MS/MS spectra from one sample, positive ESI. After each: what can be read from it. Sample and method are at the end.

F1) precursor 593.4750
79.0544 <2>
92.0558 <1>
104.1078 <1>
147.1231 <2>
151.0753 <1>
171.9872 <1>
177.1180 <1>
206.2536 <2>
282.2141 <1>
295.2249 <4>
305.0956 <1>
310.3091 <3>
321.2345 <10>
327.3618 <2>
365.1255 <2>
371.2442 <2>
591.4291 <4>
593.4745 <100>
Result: Tentative composition C36H65O6+. RT 11.2 min.

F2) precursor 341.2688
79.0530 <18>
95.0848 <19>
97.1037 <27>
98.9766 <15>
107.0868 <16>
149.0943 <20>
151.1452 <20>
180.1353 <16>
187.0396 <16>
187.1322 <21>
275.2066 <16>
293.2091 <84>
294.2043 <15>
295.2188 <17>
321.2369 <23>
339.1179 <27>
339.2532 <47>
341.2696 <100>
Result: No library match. Formula: undetermined. Small ions: 95.0848 C7H11+. RT 8.6 min.

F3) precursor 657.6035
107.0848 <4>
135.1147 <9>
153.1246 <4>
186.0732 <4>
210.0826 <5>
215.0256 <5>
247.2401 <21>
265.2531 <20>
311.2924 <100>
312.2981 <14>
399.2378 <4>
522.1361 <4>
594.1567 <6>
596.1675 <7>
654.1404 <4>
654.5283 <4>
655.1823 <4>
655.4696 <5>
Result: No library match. Tentative formulas, best first: C40H81O6+ (32% of fragment height). RT 10.1 min.

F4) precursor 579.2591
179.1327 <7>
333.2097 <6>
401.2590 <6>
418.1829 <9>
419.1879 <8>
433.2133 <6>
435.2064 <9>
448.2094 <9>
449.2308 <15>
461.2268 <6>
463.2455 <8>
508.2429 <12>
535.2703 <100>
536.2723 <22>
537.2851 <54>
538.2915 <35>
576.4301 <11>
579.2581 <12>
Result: Tentative composition C34H35N4O5+. RT 8.8 min.

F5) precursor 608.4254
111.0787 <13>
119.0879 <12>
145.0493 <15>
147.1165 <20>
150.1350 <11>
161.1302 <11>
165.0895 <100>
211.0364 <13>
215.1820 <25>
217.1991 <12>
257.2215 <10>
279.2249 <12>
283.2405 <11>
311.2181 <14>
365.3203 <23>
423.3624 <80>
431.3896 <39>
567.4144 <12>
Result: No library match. Formula: undetermined. Small ions: 147.1165 C11H15+. RT 9.0 min.

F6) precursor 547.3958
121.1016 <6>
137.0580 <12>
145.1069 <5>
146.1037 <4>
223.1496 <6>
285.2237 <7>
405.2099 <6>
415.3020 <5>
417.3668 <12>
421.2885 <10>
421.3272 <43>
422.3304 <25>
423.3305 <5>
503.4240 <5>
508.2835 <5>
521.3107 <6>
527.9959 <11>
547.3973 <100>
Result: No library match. Formula: undetermined. Small ions: 145.1069 C5H13N4O+. RT 11.2 min.

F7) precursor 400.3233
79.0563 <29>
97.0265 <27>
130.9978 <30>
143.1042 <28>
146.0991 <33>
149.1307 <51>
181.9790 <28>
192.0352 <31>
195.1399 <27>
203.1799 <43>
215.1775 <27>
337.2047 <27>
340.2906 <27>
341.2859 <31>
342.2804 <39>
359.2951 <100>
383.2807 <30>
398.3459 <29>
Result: Tentative composition C23H46NO2S+. RT 7.8 min.

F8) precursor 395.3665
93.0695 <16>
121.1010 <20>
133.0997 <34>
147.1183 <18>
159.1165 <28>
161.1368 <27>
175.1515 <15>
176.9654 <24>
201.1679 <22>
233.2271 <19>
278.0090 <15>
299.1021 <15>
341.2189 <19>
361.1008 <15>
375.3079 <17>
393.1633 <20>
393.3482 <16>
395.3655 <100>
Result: Tentative composition C29H47+. Much of the strong signal is not assigned to this ion. RT 10.4 min.

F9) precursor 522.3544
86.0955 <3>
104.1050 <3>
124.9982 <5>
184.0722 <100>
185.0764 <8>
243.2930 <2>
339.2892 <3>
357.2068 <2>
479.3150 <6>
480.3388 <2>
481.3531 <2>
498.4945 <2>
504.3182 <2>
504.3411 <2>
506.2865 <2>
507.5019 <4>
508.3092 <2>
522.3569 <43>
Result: Ion formula C26H53NO7P+; adduct and structure open. This scan alone may not settle the call. RT 7.3 min.
Annotated peaks: 184.0722: C5H15NO4P+; 522.3569: C26H53NO7P+ (precursor)

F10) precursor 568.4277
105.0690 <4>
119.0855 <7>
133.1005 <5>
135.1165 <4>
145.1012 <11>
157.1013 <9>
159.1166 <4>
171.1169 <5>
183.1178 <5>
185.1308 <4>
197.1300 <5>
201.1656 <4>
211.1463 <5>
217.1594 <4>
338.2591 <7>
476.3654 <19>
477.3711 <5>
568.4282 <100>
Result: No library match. Formula: undetermined. Small ions: 171.1169 C13H15+, 159.1166 C12H15+, 157.1013 C12H13+, 145.1012 C11H13+, 135.1165 C10H15+, 133.1005 C10H13+, 119.0855 C9H11+, 105.0690 C8H9+. RT 11.2 min.

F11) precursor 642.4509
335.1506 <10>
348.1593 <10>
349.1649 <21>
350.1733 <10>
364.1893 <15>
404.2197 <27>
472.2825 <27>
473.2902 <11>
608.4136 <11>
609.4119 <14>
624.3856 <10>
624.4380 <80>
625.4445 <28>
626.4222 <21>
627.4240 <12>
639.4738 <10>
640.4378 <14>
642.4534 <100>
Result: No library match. Tentative formulas, best first: C42H60NO4+ (78% of fragment height). If C42H60NO4+: main product ions: 624.4380 C42H58NO3+, 472.2825 C31H38NO3+, 404.2197 C26H30NO3+, 364.1893 C23H26NO3+, 350.1733 C22H24NO3+, 348.1593 C22H22NO3+. Neutral losses: H2O to 624.4380. RT 11.7 min.

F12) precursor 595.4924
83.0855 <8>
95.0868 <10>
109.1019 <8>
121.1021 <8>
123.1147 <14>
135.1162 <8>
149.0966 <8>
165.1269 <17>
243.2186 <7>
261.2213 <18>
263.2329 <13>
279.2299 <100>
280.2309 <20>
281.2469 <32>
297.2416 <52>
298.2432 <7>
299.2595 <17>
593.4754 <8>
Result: Likely formula C36H66O6 ([M+H]+, ion C36H67O6+). RT 10.4 min.
Annotated peaks: 83.0855: C6H11+; 135.1162: C10H15+; 165.1269: C11H17O+; 261.2213: C18H29O+; 279.2299: C18H31O2+; 281.2469: C18H33O2+; 297.2416: C18H33O3+
Possible structures for C36H66O6 [M+H]+ (probability): CCCCCCC(O)CC1OC1CCCCCCCC(=O)OC(CC=CCCCCCCCC(=O)O)CCCCCC (7%); not listed (93%)

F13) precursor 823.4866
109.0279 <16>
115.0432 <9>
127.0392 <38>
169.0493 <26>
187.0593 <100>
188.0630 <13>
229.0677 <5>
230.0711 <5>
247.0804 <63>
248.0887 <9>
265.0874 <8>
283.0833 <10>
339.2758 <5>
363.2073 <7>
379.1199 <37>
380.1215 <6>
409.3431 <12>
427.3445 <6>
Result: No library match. Formula: undetermined. Small ions: 127.0392 C6H7O3+, 109.0279 C6H5O2+. RT 7.1 min.

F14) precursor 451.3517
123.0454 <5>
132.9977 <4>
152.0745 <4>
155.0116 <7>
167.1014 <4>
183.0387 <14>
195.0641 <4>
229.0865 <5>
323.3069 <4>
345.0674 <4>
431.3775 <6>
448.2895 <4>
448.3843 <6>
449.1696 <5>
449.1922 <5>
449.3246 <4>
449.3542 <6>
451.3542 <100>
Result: Tentative composition C29H48NaO2+. This ion alone may not settle the call. RT 11.0 min.

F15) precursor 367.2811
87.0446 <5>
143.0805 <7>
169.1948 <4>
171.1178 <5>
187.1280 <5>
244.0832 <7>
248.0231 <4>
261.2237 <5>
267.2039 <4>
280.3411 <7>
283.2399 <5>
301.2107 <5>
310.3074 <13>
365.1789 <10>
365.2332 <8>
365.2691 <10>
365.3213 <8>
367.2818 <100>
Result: Ion formula C20H40NaO4+; adduct and structure open. This ion alone may not settle the call. RT 7.3 min.

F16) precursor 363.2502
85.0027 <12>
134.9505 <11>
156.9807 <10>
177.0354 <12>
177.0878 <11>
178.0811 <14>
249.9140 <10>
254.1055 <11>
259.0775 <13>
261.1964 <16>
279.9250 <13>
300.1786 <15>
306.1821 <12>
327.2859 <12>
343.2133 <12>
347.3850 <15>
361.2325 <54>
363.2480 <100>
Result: Tentative composition C20H36NaO4+. This ion alone may not settle the call. RT 7.5 min.

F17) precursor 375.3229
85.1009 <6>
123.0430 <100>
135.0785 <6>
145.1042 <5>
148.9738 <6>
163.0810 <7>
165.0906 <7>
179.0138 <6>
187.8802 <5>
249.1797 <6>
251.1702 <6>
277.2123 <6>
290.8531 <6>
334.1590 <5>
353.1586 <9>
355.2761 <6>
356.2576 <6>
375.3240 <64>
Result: Tentative composition C25H43O2+. This scan alone may not settle the call. RT 11.2 min.
Annotated peaks: 85.1009: C6H13+; 123.0430: C7H7O2+; 165.0906: C10H13O2+; 375.3240: C25H43O2+ (precursor)

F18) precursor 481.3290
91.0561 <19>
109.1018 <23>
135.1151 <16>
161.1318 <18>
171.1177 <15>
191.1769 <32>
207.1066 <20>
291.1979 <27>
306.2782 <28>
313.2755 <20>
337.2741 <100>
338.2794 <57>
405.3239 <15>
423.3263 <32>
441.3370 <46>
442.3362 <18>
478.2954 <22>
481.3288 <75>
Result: Ion formula C29H46NaO4+; adduct and structure open. This ion alone may not settle the call. RT 6.7 min.

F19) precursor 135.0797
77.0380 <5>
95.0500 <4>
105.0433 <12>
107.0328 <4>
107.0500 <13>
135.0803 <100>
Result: Likely formula C9H10O ([M+H]+, ion C9H11O+). RT 8.8 min.

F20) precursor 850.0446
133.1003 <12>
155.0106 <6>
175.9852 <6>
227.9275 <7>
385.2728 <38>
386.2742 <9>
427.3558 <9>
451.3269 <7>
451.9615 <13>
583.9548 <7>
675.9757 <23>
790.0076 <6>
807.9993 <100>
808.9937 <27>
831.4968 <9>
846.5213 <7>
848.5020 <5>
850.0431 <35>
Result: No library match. Formula: undetermined. Neutral losses: C3H6 to 807.9993. Small ions: 133.1003 C10H13+. RT 9.7 min.

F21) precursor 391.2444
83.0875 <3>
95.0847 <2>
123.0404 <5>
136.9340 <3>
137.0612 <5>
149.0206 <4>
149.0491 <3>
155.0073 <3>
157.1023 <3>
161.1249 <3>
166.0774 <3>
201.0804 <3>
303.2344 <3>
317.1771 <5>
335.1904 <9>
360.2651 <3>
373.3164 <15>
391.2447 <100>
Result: Tentative composition C21H36NaO5+. RT 8.9 min.

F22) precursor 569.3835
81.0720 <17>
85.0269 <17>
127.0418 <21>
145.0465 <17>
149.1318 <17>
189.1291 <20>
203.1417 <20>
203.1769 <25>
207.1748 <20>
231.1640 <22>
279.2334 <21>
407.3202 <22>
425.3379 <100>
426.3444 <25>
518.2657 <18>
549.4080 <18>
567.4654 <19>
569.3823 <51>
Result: Tentative composition C35H53O6+. This spectrum alone may not be enough to confirm it. Much of the strong signal is not assigned to this ion. RT 8.5 min.

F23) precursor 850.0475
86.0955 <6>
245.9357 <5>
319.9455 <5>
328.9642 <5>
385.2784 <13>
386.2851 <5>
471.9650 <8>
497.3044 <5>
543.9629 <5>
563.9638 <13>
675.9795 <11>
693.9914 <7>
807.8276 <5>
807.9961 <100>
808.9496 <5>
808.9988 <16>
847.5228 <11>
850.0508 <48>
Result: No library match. Formula: undetermined. Neutral losses: C3H6 to 807.9961. Small ions: 86.0955 C5H12N+. RT 10.4 min.

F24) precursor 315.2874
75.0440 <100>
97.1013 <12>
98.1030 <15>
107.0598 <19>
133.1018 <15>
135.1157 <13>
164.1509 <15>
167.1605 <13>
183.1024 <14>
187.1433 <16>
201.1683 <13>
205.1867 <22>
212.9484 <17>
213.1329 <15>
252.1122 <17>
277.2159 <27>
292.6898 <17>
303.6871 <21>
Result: Ion formula C19H39O3+; adduct and structure open. This scan alone may not settle the call. Much of the strong signal is not assigned to this ion. RT 9.9 min.

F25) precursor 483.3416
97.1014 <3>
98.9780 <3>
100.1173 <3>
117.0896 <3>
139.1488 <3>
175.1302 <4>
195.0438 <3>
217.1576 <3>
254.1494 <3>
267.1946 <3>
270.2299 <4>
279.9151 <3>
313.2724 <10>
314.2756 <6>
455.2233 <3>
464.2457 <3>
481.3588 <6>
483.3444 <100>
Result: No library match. Formula: undetermined. Small ions: 97.1014 C7H13+. RT 11.3 min.

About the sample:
Organism: Mus musculus
MS platform: maXis
Material: feces
Treatment: control with PIC
Dataset: CalTech murine model autism study
